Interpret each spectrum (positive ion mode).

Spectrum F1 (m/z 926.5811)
**Abundant, 25-100%** 649.521
**Less abundant, 5-25%** 309.273	650.527	841.488 [C44H74O13P+ (C5H11N lost)]
**Low abundance, 0-5%** 339.282	664.402
Call: Tentative composition C49H85NO13P+. Elutes at 5.6 min.

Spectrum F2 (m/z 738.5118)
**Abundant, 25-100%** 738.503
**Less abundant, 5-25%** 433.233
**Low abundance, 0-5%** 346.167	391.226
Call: Tentative composition C39H74NNaO8P+. Likely class: Glycerophospholipids. Elutes at 5.4 min.
Candidates for C39H74NO8P [M+Na]+, with the chance of each: LNAPE 16:0/N-18:2, CCCCCC=CCC=CCCCCCCCC(=O)NCCOP(=O)(O)OCC(O)COC(=O)CCCCCCCCCCCCCCC: 0.24; CCCCCC=CCC=CCCCCCCCC(=O)NCCOP(=O)(O)OCC(COCCCCCCCCCCC(C)C)OC(=O)CC: 0.06; CCCCCC=CCC=CCCCCCCCC(=O)NCCOP(=O)(O)OCC(COCCCCCCCCCCCCCC)OC(C)=O: 0.03; none of these: 0.67

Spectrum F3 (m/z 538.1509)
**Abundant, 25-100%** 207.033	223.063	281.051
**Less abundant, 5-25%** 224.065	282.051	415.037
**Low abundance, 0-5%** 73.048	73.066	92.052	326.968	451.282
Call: Likely siloxane background ion. Elutes at 5.0 min.

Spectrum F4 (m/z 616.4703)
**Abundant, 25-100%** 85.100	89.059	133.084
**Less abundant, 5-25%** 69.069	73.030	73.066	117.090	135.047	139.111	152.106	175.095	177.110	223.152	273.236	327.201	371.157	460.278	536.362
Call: By mass alone: 89.059 C4H9O2+, 69.069 C5H9+. Commonly read as 89.059 (polyethylene glycol unit), though other structures fit. Elutes at 3.1 min.

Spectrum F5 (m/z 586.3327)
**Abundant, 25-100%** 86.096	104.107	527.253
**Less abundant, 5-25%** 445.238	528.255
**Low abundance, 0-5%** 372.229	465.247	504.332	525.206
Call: Losses from the precursor: C3H9N to 527.253. By mass alone: 104.107 C5H14NO+, 86.096 C5H12N+. Commonly read as 104.107 (choline), 86.096 (leucine or isoleucine immonium), though other structures fit. Elutes at 3.9 min.

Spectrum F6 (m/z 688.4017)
**Abundant, 25-100%** 629.321 [C33H51NaO8P+ (C3H9N lost)]	688.397 [C36H60NNaO8P+ (precursor)]
**Less abundant, 5-25%** 89.058	505.330	630.326
**Low abundance, 0-5%** 99.080 [C6H11O+]	309.247	451.223	506.073
Call: Tentative composition C36H60NNaO8P+. Likely class: Glycerophospholipids. Elutes at 3.9 min.

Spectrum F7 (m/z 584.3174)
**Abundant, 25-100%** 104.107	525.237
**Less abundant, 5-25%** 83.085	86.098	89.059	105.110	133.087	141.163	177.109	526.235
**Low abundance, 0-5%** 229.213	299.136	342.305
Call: Losses from the precursor: C3H9N to 525.237. By mass alone: 141.163 C10H21+, 133.087 C6H13O3+, 104.107 C5H14NO+, 89.059 C4H9O2+, 83.085 C6H11+. Commonly read as 133.087 (polyethylene glycol unit), 104.107 (choline), though other structures fit. Elutes at 3.5 min.

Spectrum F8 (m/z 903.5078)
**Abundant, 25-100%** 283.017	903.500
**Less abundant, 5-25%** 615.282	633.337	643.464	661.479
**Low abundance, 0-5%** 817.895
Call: C47H77NaO13P+; most likely C47H77O13P as [M+Na]+. No structure assigned. Elutes at 5.2 min.

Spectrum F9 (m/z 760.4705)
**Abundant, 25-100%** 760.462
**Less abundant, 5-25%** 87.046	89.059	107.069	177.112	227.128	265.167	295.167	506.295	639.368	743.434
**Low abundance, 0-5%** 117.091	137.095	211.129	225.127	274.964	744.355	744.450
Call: Losses from the precursor: NH3 to 743.434. By mass alone: 89.059 C4H9O2+. Commonly read as 89.059 (polyethylene glycol unit), though other structures fit. Elutes at 3.1 min.

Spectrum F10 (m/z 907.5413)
**Abundant, 25-100%** 119.085 [C9H11+]	647.507
**Less abundant, 5-25%** 360.358	453.295 [C22H46O7P+]	494.814	545.198	587.292	648.516	848.490	907.544
**Low abundance, 0-5%** 363.290 [C23H39O3+]	647.889	648.110
Call: Probably PI 40:8, C49H79O13P, as [M+H]+. Elutes at 5.2 min.

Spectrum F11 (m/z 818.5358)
**Abundant, 25-100%** 184.072 [C5H15NO4P+]	759.436
**Less abundant, 5-25%** 629.547 [C41H73O4+]	760.433	801.610
**Low abundance, 0-5%** 162.955	804.623
Call: Probably PC 38:8;O, C46H76NO9P, as [M+H]+. This scan alone may not settle the call. Elutes at 5.9 min.

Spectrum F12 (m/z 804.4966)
**Abundant, 25-100%** 804.489 [C44H70NO12+ (precursor)]
**Less abundant, 5-25%** 89.059	133.086	265.163 [C12H25O6+]	284.177 [C19H24O2+•]	787.464 [C44H67O12+ (NH3 lost)]	788.467 [C44H68O12+•]
**Low abundance, 0-5%** 110.067	221.138	225.128 [C16H17O+]	235.145	266.163	329.151	373.213 [C26H29O2+]	415.255 [C18H39O10+]	463.265	683.385 [C35H57NO12+•]
Call: Tentative composition C44H70NO12+. This scan alone may not settle the call. Elutes at 3.1 min.

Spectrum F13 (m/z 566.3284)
**Abundant, 25-100%** 507.248 [C25H41NaO7P+ (C3H9N lost)]	566.322 [C28H50NNaO7P+ (precursor)]
**Less abundant, 5-25%** 104.106	119.085 [C9H11+]	318.151	361.271	429.298	508.248
**Low abundance, 0-5%** 517.318
Call: Probably LPC 20:4, C28H50NO7P, as [M+Na]+. Elutes at 3.3 min.

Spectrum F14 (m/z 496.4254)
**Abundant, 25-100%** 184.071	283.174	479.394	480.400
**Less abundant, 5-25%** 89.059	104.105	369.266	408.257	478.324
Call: Losses from the precursor: NH3 to 479.394. By mass alone: 89.059 C4H9O2+. Commonly read as 89.059 (polyethylene glycol unit), though other structures fit. Elutes at 4.1 min.

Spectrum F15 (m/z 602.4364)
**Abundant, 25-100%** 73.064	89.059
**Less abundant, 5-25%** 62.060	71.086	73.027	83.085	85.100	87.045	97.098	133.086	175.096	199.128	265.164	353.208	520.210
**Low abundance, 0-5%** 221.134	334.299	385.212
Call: By mass alone: 133.086 C6H13O3+, 89.059 C4H9O2+, 87.045 C4H7O2+, 83.085 C6H11+, 71.086 C5H11+, 62.060 C2H8NO+. Commonly read as 133.086 (polyethylene glycol unit), 89.059 (polyethylene glycol unit), though other structures fit. Elutes at 3.2 min.

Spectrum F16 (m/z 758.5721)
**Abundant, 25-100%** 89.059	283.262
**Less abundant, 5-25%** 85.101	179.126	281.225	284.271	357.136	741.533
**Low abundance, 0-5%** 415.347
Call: Ranked ion formulas (unconfirmed): C42H81NO8P+ (100% of fragment height). By mass alone: 89.059 C4H9O2+, 85.101 C6H13+. Commonly read as 89.059 (polyethylene glycol unit), though other structures fit. Elutes at 4.0 min.

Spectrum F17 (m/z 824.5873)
**Abundant, 25-100%** 184.071	639.526	824.575 [C46H83NO9P+ (precursor)]
**Less abundant, 5-25%** 111.042	245.116 [C15H17O3+]	640.523	641.456 [C36H66O7P+]	806.549 [C46H79O9P+•]
**Low abundance, 0-5%** 638.633
Call: C46H83NO9P+; most likely C46H82NO9P as [M+H]+. No structure assigned. Elutes at 5.7 min.

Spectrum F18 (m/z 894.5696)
**Abundant, 25-100%** 894.558 [C50H82NNaO9P+ (precursor)]
**Less abundant, 5-25%** 86.095 [C5H12N+]	184.074 [C12H10NO+]	835.491 [C47H73NaO9P+ (C3H9N lost)]
**Low abundance, 0-5%** 185.071	348.095	711.507	714.506
Call: Tentative composition C50H82NNaO9P+. Elutes at 5.9 min.

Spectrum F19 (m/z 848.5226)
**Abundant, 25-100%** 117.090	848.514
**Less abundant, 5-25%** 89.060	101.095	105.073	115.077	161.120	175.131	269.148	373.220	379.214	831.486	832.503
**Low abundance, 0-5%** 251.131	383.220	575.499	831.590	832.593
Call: Losses from the precursor: NH3 to 831.486. By mass alone: 89.060 C4H9O2+. Commonly read as 89.060 (polyethylene glycol unit), though other structures fit. Elutes at 3.0 min.

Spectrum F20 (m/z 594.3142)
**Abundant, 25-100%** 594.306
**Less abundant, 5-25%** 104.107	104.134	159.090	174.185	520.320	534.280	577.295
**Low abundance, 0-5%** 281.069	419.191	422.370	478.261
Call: By mass alone: 174.185 C10H24NO+, 104.107 C5H14NO+. Commonly read as 104.107 (choline), though other structures fit. Elutes at 3.6 min.

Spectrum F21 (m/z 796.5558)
**Abundant, 25-100%** 184.073 [C5H15NO4P+]	778.543	796.548 [C44H79NO9P+ (precursor)]
**Less abundant, 5-25%** 86.096 [C5H12N+]	185.079	309.280 [C20H37O2+]	737.468	738.499
**Low abundance, 0-5%** 342.014	744.397	779.540
Call: Probably PC 36:5;O, C44H78NO9P, as [M+H]+. Elutes at 5.3 min.

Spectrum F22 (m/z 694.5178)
**Abundant, 25-100%** 89.059 [C4H9O2+]	307.263 [C20H35O2+]	677.484 [C36H69O11+ (NH3 lost)]	694.511 [C36H72NO11+ (precursor)]
**Less abundant, 5-25%** 87.043 [C4H7O2+]	308.267	531.319
**Low abundance, 0-5%** 265.166 [C12H25O6+]	291.267 [C20H35O+]	395.312	553.294	678.479 [C35H68NO11+ (CH4 lost)]
Call: C36H72NO11+; most likely C36H68O11 as [M+NH4]+. No structure assigned. This scan alone may not settle the call. Elutes at 3.8 min.
Candidates for C36H68O11 [M+NH4]+, with the chance of each: CCCCCC=CCC=CCCCCCCCC(=O)OCCOCCOCCOCCOCCOCCOCCOCCOCCO (in silico): 0.14; none of these: 0.86

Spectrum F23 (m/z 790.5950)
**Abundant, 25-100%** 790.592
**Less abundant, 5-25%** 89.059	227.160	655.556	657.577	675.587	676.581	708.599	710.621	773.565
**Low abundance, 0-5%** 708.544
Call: Losses from the precursor: HPO3 to 710.621. By mass alone: 89.059 C4H9O2+. Commonly read as 89.059 (polyethylene glycol unit), though other structures fit. Elutes at 4.3 min.

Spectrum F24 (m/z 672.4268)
**Abundant, 25-100%** 672.420 [C33H64NNaO9P+ (precursor)]
**Less abundant, 5-25%** 73.028 [C3H5O2+]	177.110	285.281	347.190	479.395	489.349	613.345 [C30H55NaO9P+ (C3H9N lost)]	614.349
**Low abundance, 0-5%** 73.066	86.097 [C5H12N+]	308.247	348.203	371.247	459.267	560.353	655.500
Call: Probably PC 25:1;O, C33H64NO9P, as [M+Na]+. Elutes at 3.9 min.

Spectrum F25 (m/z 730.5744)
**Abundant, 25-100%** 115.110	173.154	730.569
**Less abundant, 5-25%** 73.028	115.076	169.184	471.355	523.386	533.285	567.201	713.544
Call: Tentative composition C37H80NO12+. Elutes at 3.4 min.

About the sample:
Instrument: 6560 Q-TOF LC/MS
Study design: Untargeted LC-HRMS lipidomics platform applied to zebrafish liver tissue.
Sample: run type: pooled QC
Study: Lipidomics of zebrafish liver tissues
MassIVE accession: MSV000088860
